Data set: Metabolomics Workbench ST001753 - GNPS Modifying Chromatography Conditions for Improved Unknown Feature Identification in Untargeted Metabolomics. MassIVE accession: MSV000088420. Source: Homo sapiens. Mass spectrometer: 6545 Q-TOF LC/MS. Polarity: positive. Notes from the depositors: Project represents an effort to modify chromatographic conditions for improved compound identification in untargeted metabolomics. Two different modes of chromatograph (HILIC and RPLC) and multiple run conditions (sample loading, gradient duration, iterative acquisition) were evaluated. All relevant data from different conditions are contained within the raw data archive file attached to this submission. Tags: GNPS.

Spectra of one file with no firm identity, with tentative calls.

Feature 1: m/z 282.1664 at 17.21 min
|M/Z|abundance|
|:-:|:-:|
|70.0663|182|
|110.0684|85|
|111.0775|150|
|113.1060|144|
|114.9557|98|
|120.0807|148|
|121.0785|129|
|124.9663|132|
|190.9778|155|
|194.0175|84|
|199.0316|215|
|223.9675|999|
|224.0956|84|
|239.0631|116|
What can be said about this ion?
No confident formula. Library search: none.

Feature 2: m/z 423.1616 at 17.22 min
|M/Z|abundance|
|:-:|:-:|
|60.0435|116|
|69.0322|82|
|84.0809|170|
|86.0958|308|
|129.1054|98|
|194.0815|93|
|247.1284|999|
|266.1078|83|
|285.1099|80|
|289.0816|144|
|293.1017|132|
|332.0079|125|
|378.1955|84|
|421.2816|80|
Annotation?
Fragments with one fitting formula: 86.0958 C5H12N+, 84.0809 C5H10N+, 60.0435 C2H6NO+. Possible markers: 86.0958 (leucine or isoleucine immonium), 84.0809 (lysine or pipecolate immonium). No confident formula. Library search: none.

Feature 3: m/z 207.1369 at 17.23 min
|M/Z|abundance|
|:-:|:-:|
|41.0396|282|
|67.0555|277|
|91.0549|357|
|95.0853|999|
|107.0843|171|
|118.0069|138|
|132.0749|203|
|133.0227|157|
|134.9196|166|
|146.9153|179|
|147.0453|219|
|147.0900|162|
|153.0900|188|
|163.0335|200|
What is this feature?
Ion formula C13H19O2+; adduct and structure open.

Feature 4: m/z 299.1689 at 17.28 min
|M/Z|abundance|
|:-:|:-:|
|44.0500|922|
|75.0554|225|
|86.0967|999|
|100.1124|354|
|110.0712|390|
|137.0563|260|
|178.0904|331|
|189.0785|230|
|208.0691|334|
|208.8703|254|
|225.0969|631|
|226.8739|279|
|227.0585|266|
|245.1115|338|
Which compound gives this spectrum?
Fragments with one fitting formula: 100.1124 C6H14N+, 86.0967 C5H12N+, 75.0554 C2H7N2O+, 44.0500 C2H6N+. Possible markers: 86.0967 (leucine or isoleucine immonium). No confident formula. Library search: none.

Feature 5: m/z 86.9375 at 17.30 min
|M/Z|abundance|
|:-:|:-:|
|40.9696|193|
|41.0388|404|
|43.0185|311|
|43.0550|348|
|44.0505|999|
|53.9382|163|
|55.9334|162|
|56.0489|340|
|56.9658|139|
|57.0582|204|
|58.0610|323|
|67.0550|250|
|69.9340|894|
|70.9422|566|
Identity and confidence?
No confident formula. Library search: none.

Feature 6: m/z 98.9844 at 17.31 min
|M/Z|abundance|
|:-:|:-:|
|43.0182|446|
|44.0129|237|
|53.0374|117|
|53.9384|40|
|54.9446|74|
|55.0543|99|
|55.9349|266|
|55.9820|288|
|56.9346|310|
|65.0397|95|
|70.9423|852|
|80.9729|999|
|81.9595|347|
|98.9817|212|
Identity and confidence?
Likely inorganic or metal-containing ion. Confidence 0.80.

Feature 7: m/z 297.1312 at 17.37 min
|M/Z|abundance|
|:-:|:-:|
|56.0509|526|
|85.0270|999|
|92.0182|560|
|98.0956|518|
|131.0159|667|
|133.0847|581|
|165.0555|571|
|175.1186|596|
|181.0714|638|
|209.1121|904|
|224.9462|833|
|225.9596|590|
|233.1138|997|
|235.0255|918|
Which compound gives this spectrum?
Fragments with one fitting formula: 98.0956 C6H12N+. No confident formula. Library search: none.

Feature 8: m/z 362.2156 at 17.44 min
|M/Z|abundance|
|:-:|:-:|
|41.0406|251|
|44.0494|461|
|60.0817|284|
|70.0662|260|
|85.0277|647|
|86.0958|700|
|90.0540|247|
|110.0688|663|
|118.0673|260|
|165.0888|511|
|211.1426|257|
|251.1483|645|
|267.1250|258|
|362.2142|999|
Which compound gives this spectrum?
Fragments with one fitting formula: 90.0540 C3H8NO2+, 86.0958 C5H12N+, 85.0277 C4H5O2+, 44.0494 C2H6N+. Possible markers: 86.0958 (leucine or isoleucine immonium), 85.0277 (the acylcarnitine marker). No confident formula. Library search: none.

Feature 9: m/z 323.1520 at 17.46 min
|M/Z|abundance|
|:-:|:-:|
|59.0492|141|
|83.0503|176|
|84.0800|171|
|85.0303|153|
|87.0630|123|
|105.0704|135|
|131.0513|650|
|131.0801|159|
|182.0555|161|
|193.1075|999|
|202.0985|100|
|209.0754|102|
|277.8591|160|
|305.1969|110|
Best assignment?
Fragments with one fitting formula: 105.0704 C8H9+, 84.0800 C5H10N+, 59.0492 C3H7O+. Possible markers: 84.0800 (lysine or pipecolate immonium). No confident formula. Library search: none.

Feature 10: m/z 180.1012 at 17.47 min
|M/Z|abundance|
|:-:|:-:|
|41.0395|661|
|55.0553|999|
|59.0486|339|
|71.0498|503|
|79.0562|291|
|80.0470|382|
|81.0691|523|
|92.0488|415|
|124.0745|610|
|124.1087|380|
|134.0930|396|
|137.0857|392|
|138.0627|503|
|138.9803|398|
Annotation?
C10H14NO2+; most likely C10H13NO2 as [M+H]+. No structure assigned.

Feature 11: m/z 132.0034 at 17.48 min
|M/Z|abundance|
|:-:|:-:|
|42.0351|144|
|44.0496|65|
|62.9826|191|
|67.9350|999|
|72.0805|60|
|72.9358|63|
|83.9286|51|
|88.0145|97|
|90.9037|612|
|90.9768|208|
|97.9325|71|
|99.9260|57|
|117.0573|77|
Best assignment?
Likely inorganic or metal-containing ion. Confidence 0.80.

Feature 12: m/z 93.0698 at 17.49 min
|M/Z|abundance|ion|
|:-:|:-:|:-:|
|44.9929|70||
|48.9589|69||
|51.0234|473|C4H3+|
|51.9904|128||
|60.9868|254||
|65.0398|132||
|66.0465|60||
|77.0390|999|C6H5+|
|78.0418|60||
|91.0525|182||
Identity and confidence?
Best ion formula, uncertain: C7H9+. This spectrum alone may not be enough to confirm it. Confidence 0.66.

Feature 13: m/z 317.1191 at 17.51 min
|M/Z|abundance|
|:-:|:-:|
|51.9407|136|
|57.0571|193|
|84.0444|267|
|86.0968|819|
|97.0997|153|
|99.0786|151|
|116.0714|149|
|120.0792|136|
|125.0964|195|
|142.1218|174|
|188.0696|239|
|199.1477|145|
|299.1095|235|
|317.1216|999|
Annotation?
Precursor loses H2O to 299.1095. Fragments with one fitting formula: 125.0964 C8H13O+, 86.0968 C5H12N+, 84.0444 C4H6NO+. Possible markers: 86.0968 (leucine or isoleucine immonium), 84.0444 (glutamate or glutamine fragment). No confident formula. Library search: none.

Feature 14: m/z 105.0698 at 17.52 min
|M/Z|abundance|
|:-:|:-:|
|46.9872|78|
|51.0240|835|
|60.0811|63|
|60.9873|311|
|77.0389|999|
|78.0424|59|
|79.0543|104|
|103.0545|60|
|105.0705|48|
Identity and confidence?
Best ion formula, uncertain: C8H9+. This spectrum alone may not be enough to confirm it.

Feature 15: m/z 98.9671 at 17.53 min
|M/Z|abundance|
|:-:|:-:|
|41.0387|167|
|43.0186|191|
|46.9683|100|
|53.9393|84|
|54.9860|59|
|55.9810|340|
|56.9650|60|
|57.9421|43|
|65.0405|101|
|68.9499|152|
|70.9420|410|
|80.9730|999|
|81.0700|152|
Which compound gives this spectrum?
Likely inorganic or metal-containing ion. Confidence 0.80.

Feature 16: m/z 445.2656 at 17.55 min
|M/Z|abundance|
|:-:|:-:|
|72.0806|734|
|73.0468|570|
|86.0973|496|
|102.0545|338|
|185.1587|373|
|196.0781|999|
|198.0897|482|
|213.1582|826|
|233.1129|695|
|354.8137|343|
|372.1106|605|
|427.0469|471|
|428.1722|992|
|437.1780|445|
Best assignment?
Fragments with one fitting formula: 102.0545 C4H8NO2+, 72.0806 C4H10N+. No confident formula. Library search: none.

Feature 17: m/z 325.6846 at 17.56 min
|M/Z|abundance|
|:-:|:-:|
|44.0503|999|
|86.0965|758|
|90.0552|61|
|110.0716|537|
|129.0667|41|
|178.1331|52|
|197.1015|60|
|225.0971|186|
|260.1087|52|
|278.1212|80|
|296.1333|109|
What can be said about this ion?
Fragments with one fitting formula: 90.0552 C3H8NO2+, 86.0965 C5H12N+. Possible markers: 86.0965 (leucine or isoleucine immonium). No confident formula. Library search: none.

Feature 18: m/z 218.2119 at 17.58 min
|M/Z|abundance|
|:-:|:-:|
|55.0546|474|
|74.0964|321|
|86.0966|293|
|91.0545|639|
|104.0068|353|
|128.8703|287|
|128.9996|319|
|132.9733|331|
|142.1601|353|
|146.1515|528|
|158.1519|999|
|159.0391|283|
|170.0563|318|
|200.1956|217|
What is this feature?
Best ion formula, uncertain: C12H28NO2+. This spectrum alone may not be enough to confirm it. Some main peaks are unassigned, so the spectrum may be mixed.

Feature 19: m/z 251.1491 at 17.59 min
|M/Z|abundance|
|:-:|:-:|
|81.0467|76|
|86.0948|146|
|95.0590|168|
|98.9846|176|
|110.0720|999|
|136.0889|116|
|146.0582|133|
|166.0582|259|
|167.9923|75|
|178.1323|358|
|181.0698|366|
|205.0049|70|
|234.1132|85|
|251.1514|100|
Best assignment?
C12H19N4O2+; most likely C12H18N4O2 as [M+H]+. No structure assigned.

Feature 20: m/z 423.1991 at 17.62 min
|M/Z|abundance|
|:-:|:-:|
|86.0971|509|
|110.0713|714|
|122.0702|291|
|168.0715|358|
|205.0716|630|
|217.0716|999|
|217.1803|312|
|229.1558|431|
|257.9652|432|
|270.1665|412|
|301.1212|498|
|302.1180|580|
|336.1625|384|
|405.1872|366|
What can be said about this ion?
Fragments with one fitting formula: 86.0971 C5H12N+. Possible markers: 86.0971 (leucine or isoleucine immonium). No confident formula. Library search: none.

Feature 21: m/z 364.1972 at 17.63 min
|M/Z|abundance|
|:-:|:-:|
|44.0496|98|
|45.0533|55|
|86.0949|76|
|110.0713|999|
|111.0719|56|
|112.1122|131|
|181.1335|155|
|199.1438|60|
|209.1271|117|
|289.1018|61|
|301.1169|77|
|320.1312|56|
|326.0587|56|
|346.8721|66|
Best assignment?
Fragments with one fitting formula: 112.1122 C7H14N+, 44.0496 C2H6N+. No confident formula. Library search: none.

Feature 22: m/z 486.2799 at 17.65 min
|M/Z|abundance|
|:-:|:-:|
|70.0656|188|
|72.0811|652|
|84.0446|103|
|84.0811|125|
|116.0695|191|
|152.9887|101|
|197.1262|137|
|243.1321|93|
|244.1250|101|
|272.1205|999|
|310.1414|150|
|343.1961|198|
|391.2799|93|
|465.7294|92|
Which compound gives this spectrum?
Fragments with one fitting formula: 84.0811 C5H10N+, 84.0446 C4H6NO+, 72.0811 C4H10N+, 70.0656 C4H8N+. Possible markers: 70.0656 (proline immonium). No confident formula. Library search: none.

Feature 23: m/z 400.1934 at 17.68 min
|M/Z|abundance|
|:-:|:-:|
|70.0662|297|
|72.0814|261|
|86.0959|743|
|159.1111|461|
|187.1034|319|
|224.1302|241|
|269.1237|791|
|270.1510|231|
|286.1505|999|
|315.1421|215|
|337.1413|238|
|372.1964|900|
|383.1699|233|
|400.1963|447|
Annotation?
Fragments with one fitting formula: 86.0959 C5H12N+, 72.0814 C4H10N+. Possible markers: 86.0959 (leucine or isoleucine immonium). No confident formula. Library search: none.

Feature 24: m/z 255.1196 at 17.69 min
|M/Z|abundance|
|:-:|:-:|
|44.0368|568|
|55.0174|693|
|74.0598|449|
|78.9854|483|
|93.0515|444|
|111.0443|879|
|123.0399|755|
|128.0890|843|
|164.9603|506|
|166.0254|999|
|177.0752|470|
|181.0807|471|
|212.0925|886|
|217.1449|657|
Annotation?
Fragments with one fitting formula: 74.0598 C3H8NO+, 55.0174 C3H3O+. No confident formula. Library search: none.

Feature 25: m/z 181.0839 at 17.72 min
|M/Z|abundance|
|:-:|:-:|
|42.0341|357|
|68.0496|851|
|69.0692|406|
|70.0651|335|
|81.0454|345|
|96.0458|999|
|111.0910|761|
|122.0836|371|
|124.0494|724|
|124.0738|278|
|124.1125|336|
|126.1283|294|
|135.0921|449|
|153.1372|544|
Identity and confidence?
Fragments with one fitting formula: 111.0910 C6H11N2+, 70.0651 C4H8N+, 69.0692 C5H9+, 42.0341 C2H4N+. Possible markers: 70.0651 (proline immonium). No confident formula. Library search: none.

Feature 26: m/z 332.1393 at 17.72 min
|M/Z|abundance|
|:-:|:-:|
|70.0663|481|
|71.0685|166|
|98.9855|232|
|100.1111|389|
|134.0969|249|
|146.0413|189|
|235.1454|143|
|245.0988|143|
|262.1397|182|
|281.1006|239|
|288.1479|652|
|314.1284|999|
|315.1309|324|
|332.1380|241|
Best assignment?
C17H19FN3O3+; most likely C17H18FN3O3 as [M+H]+. No structure assigned.

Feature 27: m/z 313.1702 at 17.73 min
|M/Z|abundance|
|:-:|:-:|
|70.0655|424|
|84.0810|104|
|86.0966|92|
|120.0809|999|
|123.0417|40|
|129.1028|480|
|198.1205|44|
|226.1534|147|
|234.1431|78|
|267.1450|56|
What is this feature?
Fragments with one fitting formula: 129.1028 C6H13N2O+, 120.0809 C8H10N+, 86.0966 C5H12N+, 84.0810 C5H10N+, 70.0655 C4H8N+. Possible markers: 120.0809 (phenylalanine immonium), 70.0655 (proline immonium). No confident formula. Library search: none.

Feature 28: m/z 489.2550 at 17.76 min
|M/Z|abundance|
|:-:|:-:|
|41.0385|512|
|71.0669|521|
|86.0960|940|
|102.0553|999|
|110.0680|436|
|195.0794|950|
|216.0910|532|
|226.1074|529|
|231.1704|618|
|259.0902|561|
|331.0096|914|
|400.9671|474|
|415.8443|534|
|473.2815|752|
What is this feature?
Fragments with one fitting formula: 102.0553 C4H8NO2+, 86.0960 C5H12N+, 41.0385 C3H5+. Possible markers: 86.0960 (leucine or isoleucine immonium). No confident formula. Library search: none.

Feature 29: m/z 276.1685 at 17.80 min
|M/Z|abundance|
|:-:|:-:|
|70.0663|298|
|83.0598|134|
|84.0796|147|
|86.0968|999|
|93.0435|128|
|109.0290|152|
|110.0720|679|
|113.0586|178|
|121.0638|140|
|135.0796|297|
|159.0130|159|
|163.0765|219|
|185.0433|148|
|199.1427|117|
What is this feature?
Fragments with one fitting formula: 109.0290 C6H5O2+, 86.0968 C5H12N+, 83.0598 C4H7N2+. Possible markers: 86.0968 (leucine or isoleucine immonium). No confident formula. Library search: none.
